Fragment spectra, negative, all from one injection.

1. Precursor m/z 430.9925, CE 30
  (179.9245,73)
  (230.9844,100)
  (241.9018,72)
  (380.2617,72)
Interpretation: Likely inorganic or metal-containing ion. Estimated probability 0.65. tR 3304 s.

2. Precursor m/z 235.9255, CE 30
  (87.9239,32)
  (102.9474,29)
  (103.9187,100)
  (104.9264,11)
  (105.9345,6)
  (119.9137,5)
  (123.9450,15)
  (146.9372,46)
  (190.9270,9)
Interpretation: Likely inorganic or metal-containing ion. Estimated probability 0.80. tR 3286 s.

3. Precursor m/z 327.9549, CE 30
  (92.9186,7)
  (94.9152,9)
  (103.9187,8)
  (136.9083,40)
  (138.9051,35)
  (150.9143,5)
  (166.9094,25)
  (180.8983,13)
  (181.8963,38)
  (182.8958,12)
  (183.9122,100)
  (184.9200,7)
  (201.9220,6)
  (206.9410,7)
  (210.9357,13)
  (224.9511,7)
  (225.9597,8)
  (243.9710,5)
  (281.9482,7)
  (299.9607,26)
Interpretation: Likely inorganic or metal-containing ion. Estimated probability 0.80. tR 3310 s.

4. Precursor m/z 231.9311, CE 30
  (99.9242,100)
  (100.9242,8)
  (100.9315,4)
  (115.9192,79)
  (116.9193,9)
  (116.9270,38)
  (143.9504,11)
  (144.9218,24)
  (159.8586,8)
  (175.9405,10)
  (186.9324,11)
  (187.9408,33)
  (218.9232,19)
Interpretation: Likely inorganic or metal-containing ion. Estimated probability 0.80. tR 3291 s.

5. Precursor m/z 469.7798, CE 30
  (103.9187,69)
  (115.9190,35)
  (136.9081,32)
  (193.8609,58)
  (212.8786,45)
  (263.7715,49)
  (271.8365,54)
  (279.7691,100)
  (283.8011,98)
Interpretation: Likely inorganic or metal-containing ion. Estimated probability 0.80. tR 3305 s.

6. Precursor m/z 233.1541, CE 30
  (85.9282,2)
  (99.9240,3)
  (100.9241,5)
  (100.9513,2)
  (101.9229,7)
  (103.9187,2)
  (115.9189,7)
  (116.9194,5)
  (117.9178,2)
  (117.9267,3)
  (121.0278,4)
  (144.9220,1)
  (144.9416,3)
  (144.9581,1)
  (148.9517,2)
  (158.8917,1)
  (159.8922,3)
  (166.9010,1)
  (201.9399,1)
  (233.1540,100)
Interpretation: Likely inorganic or metal-containing ion. Estimated probability 0.80. tR 3310 s.

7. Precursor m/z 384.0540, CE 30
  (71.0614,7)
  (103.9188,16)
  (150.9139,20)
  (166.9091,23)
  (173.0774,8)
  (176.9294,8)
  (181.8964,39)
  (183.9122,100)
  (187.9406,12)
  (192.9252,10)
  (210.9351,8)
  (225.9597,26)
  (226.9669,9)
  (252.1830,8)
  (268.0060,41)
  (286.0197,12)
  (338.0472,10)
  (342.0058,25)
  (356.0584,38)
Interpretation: Likely inorganic or metal-containing ion. Estimated probability 0.80. tR 3299 s.

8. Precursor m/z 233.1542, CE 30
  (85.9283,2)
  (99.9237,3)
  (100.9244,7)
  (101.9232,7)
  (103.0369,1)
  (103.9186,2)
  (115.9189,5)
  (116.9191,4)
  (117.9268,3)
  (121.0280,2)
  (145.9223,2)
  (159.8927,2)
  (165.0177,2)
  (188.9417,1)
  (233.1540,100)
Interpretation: Likely inorganic or metal-containing ion. Estimated probability 0.80. tR 3293 s.

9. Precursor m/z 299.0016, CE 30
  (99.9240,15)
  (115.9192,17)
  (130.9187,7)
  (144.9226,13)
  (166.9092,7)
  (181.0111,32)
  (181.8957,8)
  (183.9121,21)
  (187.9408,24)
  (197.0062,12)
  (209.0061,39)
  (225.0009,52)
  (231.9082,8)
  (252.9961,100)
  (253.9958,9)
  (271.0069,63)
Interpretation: Losses from the precursor: CO to 271.0069, CH2O2 to 252.9961, C2H2O3 to 225.0009. tR 3301 s.

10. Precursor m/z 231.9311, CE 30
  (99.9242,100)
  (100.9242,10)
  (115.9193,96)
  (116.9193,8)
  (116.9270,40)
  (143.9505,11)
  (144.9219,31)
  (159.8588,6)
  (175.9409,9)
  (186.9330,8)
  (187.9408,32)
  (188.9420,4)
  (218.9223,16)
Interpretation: Likely inorganic or metal-containing ion. Estimated probability 0.80. tR 3308 s.

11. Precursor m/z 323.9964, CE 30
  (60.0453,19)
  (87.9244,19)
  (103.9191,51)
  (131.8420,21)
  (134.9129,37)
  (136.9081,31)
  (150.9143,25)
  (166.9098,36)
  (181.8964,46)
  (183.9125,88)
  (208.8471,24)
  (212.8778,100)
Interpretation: Likely inorganic or metal-containing ion. Estimated probability 0.80. tR 3314 s.

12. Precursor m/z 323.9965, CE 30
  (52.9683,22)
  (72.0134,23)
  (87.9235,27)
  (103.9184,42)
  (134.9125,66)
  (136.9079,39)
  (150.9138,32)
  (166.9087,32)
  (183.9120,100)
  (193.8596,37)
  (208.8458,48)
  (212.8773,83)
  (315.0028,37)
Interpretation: Likely inorganic or metal-containing ion. Estimated probability 0.80. tR 3297 s.

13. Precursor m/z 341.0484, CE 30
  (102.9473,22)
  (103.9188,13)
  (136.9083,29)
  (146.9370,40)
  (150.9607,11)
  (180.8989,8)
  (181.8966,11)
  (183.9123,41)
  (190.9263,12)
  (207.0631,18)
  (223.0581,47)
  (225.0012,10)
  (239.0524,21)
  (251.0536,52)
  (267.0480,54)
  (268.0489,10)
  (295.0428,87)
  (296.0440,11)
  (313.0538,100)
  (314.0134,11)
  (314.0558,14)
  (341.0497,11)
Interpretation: Losses from the precursor: CO to 313.0538, CH2O2 to 295.0428, C2H2O3 to 267.0480. Formula candidates: C10H17N2O7S2- (score 0.14, explains 47%). tR 3291 s.

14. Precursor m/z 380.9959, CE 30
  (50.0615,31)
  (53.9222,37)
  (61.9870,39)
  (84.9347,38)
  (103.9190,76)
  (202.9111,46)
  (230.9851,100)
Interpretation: Likely inorganic or metal-containing ion. Estimated probability 0.65. tR 3295 s.

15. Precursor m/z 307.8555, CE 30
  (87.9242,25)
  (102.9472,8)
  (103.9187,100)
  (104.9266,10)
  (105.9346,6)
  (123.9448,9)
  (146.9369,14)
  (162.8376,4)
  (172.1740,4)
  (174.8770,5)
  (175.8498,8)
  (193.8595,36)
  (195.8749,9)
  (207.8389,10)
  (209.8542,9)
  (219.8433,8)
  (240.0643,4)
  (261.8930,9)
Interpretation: Likely inorganic or metal-containing ion. Estimated probability 0.80. tR 3289 s.

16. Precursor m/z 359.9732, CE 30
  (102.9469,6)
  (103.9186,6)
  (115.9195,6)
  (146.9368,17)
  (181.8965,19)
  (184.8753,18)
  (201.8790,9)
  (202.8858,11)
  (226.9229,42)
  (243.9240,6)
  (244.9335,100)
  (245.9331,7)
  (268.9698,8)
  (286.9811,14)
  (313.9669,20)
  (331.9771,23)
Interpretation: Likely inorganic or metal-containing ion. Estimated probability 0.80. tR 3286 s.

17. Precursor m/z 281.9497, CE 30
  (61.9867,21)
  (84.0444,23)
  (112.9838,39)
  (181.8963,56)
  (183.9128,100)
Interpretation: Likely inorganic or metal-containing ion. Estimated probability 0.80. tR 3318 s.

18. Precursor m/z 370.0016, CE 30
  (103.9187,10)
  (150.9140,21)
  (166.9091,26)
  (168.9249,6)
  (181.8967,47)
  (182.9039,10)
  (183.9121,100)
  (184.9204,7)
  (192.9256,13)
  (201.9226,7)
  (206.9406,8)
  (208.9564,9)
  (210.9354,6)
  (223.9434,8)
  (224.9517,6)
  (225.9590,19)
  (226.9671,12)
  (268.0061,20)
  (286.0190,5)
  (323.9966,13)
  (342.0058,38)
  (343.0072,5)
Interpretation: Likely inorganic or metal-containing ion. Estimated probability 0.80. tR 3316 s.

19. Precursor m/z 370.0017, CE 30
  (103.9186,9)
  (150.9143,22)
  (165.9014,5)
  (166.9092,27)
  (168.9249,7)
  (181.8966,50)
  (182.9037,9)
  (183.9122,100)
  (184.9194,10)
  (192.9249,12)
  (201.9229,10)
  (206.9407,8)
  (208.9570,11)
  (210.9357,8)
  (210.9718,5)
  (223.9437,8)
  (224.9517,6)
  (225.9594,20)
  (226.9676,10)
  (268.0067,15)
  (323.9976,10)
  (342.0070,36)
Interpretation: Likely inorganic or metal-containing ion. Estimated probability 0.80. tR 3299 s.

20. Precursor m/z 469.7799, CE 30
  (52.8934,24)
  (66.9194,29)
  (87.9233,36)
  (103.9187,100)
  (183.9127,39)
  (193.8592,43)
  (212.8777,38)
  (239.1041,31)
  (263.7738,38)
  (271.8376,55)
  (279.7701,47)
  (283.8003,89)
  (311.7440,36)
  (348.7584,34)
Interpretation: Likely inorganic or metal-containing ion. Estimated probability 0.80. tR 3288 s.

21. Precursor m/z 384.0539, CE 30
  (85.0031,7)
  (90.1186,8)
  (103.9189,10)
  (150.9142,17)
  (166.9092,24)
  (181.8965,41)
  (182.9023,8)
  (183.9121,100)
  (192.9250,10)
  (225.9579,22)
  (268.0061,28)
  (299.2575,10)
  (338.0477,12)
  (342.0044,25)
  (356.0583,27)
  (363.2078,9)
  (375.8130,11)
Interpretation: Likely inorganic or metal-containing ion. Estimated probability 0.80. tR 3316 s.

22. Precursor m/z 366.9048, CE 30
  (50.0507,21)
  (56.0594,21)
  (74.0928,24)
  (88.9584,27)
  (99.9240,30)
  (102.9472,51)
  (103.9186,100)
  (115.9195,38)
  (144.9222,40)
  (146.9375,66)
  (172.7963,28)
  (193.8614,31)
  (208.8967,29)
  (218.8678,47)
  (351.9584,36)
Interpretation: Likely inorganic or metal-containing ion. Estimated probability 0.65. tR 3303 s.

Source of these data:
Species named by the depositors: Reticulitermes speratus
Mass spectrometer: Q Exactive
Sample: organism: Reticulitermes speratus; sex: male; isolate: PKMC_MT548
